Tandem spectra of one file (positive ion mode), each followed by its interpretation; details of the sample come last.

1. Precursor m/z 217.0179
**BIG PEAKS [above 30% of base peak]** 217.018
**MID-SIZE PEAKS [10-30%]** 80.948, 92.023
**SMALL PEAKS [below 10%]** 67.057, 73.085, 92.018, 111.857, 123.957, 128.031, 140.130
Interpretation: Likely inorganic or metal-containing ion. This scan alone may not settle the call. Estimated probability 0.78. Retention time: 1123 s.

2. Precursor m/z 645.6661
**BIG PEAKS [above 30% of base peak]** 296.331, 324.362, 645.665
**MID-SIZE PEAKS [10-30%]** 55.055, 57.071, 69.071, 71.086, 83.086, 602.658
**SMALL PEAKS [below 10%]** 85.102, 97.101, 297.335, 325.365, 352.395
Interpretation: Small ions: 97.101 C7H13+, 85.102 C6H13+, 83.086 C6H11+, 71.086 C5H11+, 69.071 C5H9+. Formula: undetermined. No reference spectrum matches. Retention time: 1124 s.

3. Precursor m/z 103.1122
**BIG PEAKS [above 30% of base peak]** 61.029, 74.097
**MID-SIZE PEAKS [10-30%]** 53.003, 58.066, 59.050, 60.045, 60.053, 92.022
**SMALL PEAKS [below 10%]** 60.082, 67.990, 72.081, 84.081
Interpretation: Small ions: 74.097 C4H12N+, 72.081 C4H10N+. Formula: undetermined. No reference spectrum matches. Retention time: 1124 s.

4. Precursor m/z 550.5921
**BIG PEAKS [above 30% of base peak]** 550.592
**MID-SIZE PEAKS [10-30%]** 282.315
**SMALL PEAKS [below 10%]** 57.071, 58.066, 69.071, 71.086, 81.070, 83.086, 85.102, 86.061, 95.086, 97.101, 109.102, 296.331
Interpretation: The ion is C37H76NO+. Estimated probability 0.92. Retention time: 1125 s.
Assigned peaks: 550.592 C37H76NO+ precursor | 296.331 C20H42N+ | 109.102 C8H13+ | 97.101 C7H13+ | 95.086 C7H11+ | 86.061 C4H8NO+ | 85.102 C6H13+ | 83.086 C6H11+ | 81.070 C6H9+ | 71.086 C5H11+ | 69.071 C5H9+ | 58.066 C3H8N+ | 57.071 C4H9+

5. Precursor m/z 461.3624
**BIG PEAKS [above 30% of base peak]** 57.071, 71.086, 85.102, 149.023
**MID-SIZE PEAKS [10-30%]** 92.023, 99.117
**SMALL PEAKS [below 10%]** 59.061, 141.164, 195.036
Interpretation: Tentatively CC(C)CCCCCCCCOC(=O)c1ccccc1C(=O)OCCCCCCCC(C)C or a related isomer (C29H48O4, [M+H]+). Estimated probability 0.51. Retention time: 1127 s.
Chance of each structure for C29H48O4 [M+H]+: CC(C)CCCCCCCCOC(=O)c1ccccc1C(=O)OCCCCCCCC(C)C (16%) | 1-O-decyl 2-O-undecyl benzene-1,2-dicarboxylate, CCCCCCCCCCCOC(=O)c1ccccc1C(=O)OCCCCCCCCCC (8%) | CC(C)CCCCCCCCCCOC(=O)c1ccccc1C(=O)OCCCCCC(C)C (5%) | 1-O-decyl 2-O-(9-methyldecyl) benzene-1,2-dicarboxylate, CCCCCCCCCCOC(=O)c1ccccc1C(=O)OCCCCCCCCC(C)C (4%) | 2-O-(8-methylnonyl) 1-O-undecyl benzene-1,2-dicarboxylate, CCCCCCCCCCCOC(=O)c1ccccc1C(=O)OCCCCCCCC(C)C (3%) | something else (64%)
Assigned peaks: 149.023 C8H5O3+ | 99.117 C7H15+ | 85.102 C6H13+ | 71.086 C5H11+ | 57.071 C4H9+

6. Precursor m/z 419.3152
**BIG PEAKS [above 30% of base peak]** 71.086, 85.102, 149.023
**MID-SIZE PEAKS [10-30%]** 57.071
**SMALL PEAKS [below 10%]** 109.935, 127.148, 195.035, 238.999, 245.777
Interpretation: C26H43O4+; most likely C26H42O4 as [M+H]+. No structure assigned. Estimated probability 0.98. Retention time: 1128 s.
Chance of each structure for C26H42O4 [M+H]+: Diisononyl phthalate, CC(C)CCCCCCOC(=O)c1ccccc1C(=O)OCCCCCCC(C)C (30%) | Bis(3,5,5-trimethylhexyl) phthalate, CC(CCOC(=O)c1ccccc1C(=O)OCCC(C)CC(C)(C)C)CC(C)(C)C (5%) | bis(2,4-dimethylheptyl) benzene-1,2-dicarboxylate, CCCC(C)CC(C)COC(=O)c1ccccc1C(=O)OCC(C)CC(C)CCC (3%) | something else (62%)
Assigned peaks: 149.023 C8H5O3+ | 127.148 C9H19+ | 85.102 C6H13+ | 71.086 C5H11+ | 57.071 C4H9+

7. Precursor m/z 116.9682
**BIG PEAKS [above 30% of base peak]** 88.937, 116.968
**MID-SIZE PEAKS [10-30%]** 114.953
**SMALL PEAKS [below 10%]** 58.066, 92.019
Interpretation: Likely inorganic or metal-containing ion. Estimated probability 0.80. Retention time: 1128 s.

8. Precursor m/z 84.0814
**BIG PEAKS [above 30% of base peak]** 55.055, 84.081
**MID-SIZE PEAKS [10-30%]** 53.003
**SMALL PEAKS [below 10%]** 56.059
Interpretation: Ion formula probably C5H10N+. Estimated probability 0.85. Retention time: 1130 s.
Assigned peaks: 84.081 C5H10N+ precursor | 55.055 C4H7+ loss of CH3N

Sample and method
Sample origin: Homo sapiens
Mass spectrometer: Q-Exactive MS
Study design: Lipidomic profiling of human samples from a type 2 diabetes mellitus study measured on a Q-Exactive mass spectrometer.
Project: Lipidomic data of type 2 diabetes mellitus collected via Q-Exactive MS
Keywords: metabolomics
